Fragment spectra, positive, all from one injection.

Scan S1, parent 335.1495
83.0857|29 C6H11+
93.0701|3
95.0492|7 C6H7O+
95.0856|3
99.0440|5 C5H7O2+
105.0336|100 C7H5O+
111.0805|17 C7H11O+
125.0964|4
147.1171|3
157.0860|5 C8H13O3+
175.0967|13 C8H15O4+
335.1488|18 C18H23O6+ (precursor)
Annotation: Best ion formula, uncertain: C18H23O6+. Eluted at 258 s.

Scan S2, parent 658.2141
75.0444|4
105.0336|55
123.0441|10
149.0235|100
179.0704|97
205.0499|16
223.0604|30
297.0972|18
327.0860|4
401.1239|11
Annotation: Candidate ion formulas, none certain: C32H36NO14+ (score 0.72, explains 100%). If right, neutral C32H32O14, [M+NH4]+. Assuming C32H36NO14+: peaks explained: 401.1239 C21H21O8+, 297.0972 C14H17O7+, 223.0604 C11H11O5+, 205.0499 C11H9O4+, 179.0704 C10H11O3+, 149.0235 C8H5O3+, 123.0441 C7H7O2+, 105.0336 C7H5O+. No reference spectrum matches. Eluted at 261 s.

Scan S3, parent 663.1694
79.0544|4 C6H7+
105.0336|69 C7H5O+
123.0442|12 C7H7O2+
149.0235|83 C8H5O3+
179.0704|74 C10H11O3+
205.0496|7 C11H9O4+
223.0608|9 C11H11O5+
263.0526|6 C11H12NaO6+
297.0974|9 C14H17O7+
319.0796|5 C14H16NaO7+
337.0902|11 C14H18NaO8+
367.0807|6 C20H15O7+
401.1231|5 C21H21O8+
423.1062|7
485.1054|14 C22H22NaO11+
663.1689|100 C32H32NaO14+ (precursor)
Annotation: Best ion formula, uncertain: C32H32NaO14+. Eluted at 262 s.

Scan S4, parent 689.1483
75.0443|2
149.0235|77 C8H5O3+
205.0496|16 C11H9O4+
223.0601|5 C11H11O5+
245.0421|5 C11H10NaO5+
263.0540|6
279.0861|10 C14H15O6+
319.0787|9 C14H16NaO7+
337.0900|8 C14H18NaO8+
467.0953|4 C22H20NaO10+
485.1038|5
541.1304|12 C25H26NaO12+
689.1478|100 C33H30NaO15+ (precursor)
Annotation: C33H30NaO15+; most likely C33H30O15 as [M+Na]+. No structure assigned. This ion alone may not settle the call. Eluted at 263 s.

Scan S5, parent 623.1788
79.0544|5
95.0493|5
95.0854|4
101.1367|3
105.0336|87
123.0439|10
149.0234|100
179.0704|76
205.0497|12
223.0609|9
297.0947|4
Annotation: Candidate ion formulas, none certain: C23H36NaO18+ (score 0.62, explains 93%). If right, neutral C23H36O18, [M+Na]+. Assuming C23H36NaO18+: fragments: 297.0947 C12H18NaO7+, 223.0609 C11H11O5+, 205.0497 C11H9O4+, 179.0704 C10H11O3+, 149.0234 C8H5O3+, 123.0439 C7H7O2+, 105.0336 C7H5O+, 95.0493 C6H7O+, 79.0544 C6H7+. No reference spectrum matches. Eluted at 266 s.

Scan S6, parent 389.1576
95.0857|6 C7H11+
99.0449|3 C5H7O2+
105.0337|23 C7H5O+
107.0856|4 C8H11+
123.0445|6 C7H7O2+
125.0965|4 C8H13O+
135.0812|4 C9H11O+
149.0970|3 C10H13O+
179.0704|43 C10H11O3+
201.0537|4
207.1373|4 C13H19O2+
211.0936|19 C9H16NaO4+
248.7500|3
267.1209|6 C12H20NaO5+
294.2340|3
389.1561|100 C19H26NaO7+ (precursor)
Annotation: Best ion formula, uncertain: C19H26NaO7+. Eluted at 269 s.

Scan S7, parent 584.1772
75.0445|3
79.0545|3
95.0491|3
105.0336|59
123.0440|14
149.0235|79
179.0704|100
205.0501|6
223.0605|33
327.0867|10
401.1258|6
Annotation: Candidate ion formulas, none certain: C29H30NO12+ (score 0.70, explains 88%). Assuming C29H30NO12+: fragment formulas: 327.0867 C18H15O6+, 223.0605 C11H11O5+, 205.0501 C11H9O4+, 179.0704 C10H11O3+, 149.0235 C8H5O3+, 123.0440 C7H7O2+, 105.0336 C7H5O+. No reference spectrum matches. Eluted at 276 s.

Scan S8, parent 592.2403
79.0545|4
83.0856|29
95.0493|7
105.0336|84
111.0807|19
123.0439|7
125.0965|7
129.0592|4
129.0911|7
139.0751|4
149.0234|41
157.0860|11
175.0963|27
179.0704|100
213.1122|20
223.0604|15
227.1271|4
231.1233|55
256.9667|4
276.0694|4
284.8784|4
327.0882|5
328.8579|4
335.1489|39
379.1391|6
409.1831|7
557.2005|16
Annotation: Low-mass fragments fit 157.0860 C8H13O3+, 129.0911 C7H13O2+, 125.0965 C8H13O+, 123.0439 C7H7O2+, 111.0807 C7H11O+, 95.0493 C6H7O+, 83.0856 C6H11+. Candidate ion formulas, none certain: C29H38NO12+ (score 0.47, explains 95%). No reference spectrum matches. Eluted at 283 s.

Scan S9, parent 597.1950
79.0544|5 C6H7+
105.0336|37 C7H5O+
111.0803|6 C7H11O+
178.8149|5
179.0706|21 C10H11O3+
200.9016|5
271.1147|8 C11H20NaO6+
335.1515|7
367.0779|12 C18H16NaO7+
399.2043|6
502.7880|6
531.7399|6
597.1953|100 C29H34NaO12+ (precursor)
Annotation: Best ion formula, uncertain: C29H34NaO12+. Eluted at 283 s.

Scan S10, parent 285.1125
81.0700|4
97.0651|3
105.0339|3
119.0858|3
131.0491|10 C9H7O+
133.1017|4
143.0853|4
181.0496|100 C9H9O4+
197.1348|3
240.2321|33
253.0866|11 C16H13O3+
285.1125|50 C17H17O4+ (precursor)
Annotation: Tentatively Flavokawain b, COc1cc(O)c(C(=O)C=Cc2ccccc2)c(OC)c1 or a related isomer (C17H16O4, [M+H]+). Eluted at 289 s.
Ranked candidates for C17H16O4 [M+H]+: Flavokawain b, COc1cc(O)c(C(=O)C=Cc2ccccc2)c(OC)c1 0.18 | Alpinetin Methyl Ether, COc1cc(OC)c2c(c1)OC(c1ccccc1)CC2=O 0.09 | 2',4'-dihydroxy-3'-methyl-6'-methoxychalcone, COc1cc(O)c(C)c(O)c1C(=O)C=Cc1ccccc1 0.03 | other 0.70

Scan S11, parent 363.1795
79.0545|4
81.0701|11 C6H9+
93.0700|8 C7H9+
95.0490|7 C6H7O+
95.0856|5 C7H11+
97.0650|4
97.1013|5 C7H13+
105.0336|100 C7H5O+
107.0857|5 C8H11+
119.0857|3
121.1013|19 C9H13+
125.0962|3
133.1015|4 C10H13+
139.1118|18 C9H15O+
145.1005|3
149.0963|4
159.1168|5 C12H15+
167.1069|4
201.1637|3
203.1277|8 C10H19O4+
363.1765|18 C20H27O6+ (precursor)
Annotation: C20H27O6+; most likely C20H26O6 as [M+H]+. No structure assigned. Eluted at 289 s.

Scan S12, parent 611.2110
79.0545|2 C6H7+
83.0859|2
93.0695|2
97.1012|7 C7H13+
105.0336|44 C7H5O+
107.0851|3 C8H11+
123.0440|5 C7H7O2+
125.0961|8 C8H13O+
149.0238|4 C8H5O3+
179.0703|23 C10H11O3+
189.1125|5 C9H17O4+
219.0631|4 C10H12NaO4+
227.1280|4 C12H19O4+
245.1384|3 C12H21O5+
263.0525|17 C11H12NaO6+
271.6996|2
285.1310|9 C12H22NaO6+
307.2885|1
349.1657|4 C19H25O6+
358.2719|2
364.3803|2
367.0804|11
371.1486|2 C21H23O6+
415.1373|2
433.1479|13
489.1729|3 C23H30NaO10+
611.2104|100 C30H36NaO12+ (precursor)
Annotation: Best ion formula, uncertain: C30H36NaO12+. Eluted at 294 s.
Ranked candidates for C30H36O12 [M+Na]+: CC(=O)OCC12C(OC(C)=O)C(=O)C3C(OC(C)=O)C1(OC3(C)C)C(C)CC(OC(C)=O)C2OC(=O)c1ccccc1 0.07 | CC(=O)OCC12C(OC(=O)c3ccccc3)C(=O)C3C(OC(C)=O)C1(OC3(C)C)C(C)CC(OC(C)=O)C2OC(C)=O 0.05 | CC(=O)OCC12C(OC(C)=O)C(=O)C3C(OC(C)=O)C1(OC3(C)C)C(C)CC(OC(=O)c1ccccc1)C2OC(C)=O 0.05 | other 0.83

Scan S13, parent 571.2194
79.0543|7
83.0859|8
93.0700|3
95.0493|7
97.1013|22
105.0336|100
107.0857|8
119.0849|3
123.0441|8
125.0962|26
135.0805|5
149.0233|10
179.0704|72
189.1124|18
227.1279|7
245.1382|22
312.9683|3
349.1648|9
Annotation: Low-mass fragments fit 135.0805 C9H11O+, 125.0962 C8H13O+, 123.0441 C7H7O2+, 107.0857 C8H11+, 97.1013 C7H13+, 95.0493 C6H7O+, 83.0859 C6H11+, 79.0543 C6H7+. Candidate ion formulas, none certain: C30H35O11+ (score 0.34, explains 93%); C31H31N4O7+ (score 0.10, explains 93%). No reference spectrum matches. Eluted at 295 s.

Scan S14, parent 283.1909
93.0700|5 C7H9+
95.0494|8 C6H7O+
95.0860|4 C7H11+
105.0336|100 C7H5O+
107.0855|5 C8H11+
109.0651|4
119.0858|4
121.0645|20 C8H9O+
123.0802|4
131.0858|3
149.0964|27 C10H13O+
163.1117|3
265.2169|3
Annotation: Best ion formula, uncertain: C16H27O4+. Eluted at 295 s.

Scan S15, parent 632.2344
79.0544|6 C6H7+
81.0702|4 C6H9+
83.0856|11 C6H11+
97.1014|43 C7H13+
107.0855|14 C8H11+
109.1012|4 C8H13+
125.0963|72 C8H13O+
135.0804|7 C9H11O+
143.1070|7 C8H15O2+
149.0235|100 C8H5O3+
153.0910|5 C9H13O2+
171.1021|18 C9H15O3+
189.1123|64 C9H17O4+
205.0497|44 C11H9O4+
223.0605|27 C11H11O5+
227.1282|26 C12H19O4+
245.1385|87 C12H21O5+
301.1646|9 C15H25O6+
449.1807|12 C23H29O9+
467.1910|17 C23H31O10+
597.1946|14 C31H33O12+
Annotation: Best ion formula, uncertain: C31H38NO13+. Eluted at 302 s.

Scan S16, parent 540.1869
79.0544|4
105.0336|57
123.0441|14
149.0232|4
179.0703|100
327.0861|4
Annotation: Candidate ion formulas, none certain: C28H30NO10+ (score 0.88, explains 100%). Assuming C28H30NO10+: fragment formulas: 327.0861 C18H15O6+, 179.0703 C10H11O3+, 123.0441 C7H7O2+, 105.0336 C7H5O+. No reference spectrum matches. Eluted at 306 s.

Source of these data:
Organism listed for the study: Homo sapiens
Instrument: Q Exactive
Setting: house
Material: surface swab
Extract: ethanol
Title: Homechem LCMS data
MassIVE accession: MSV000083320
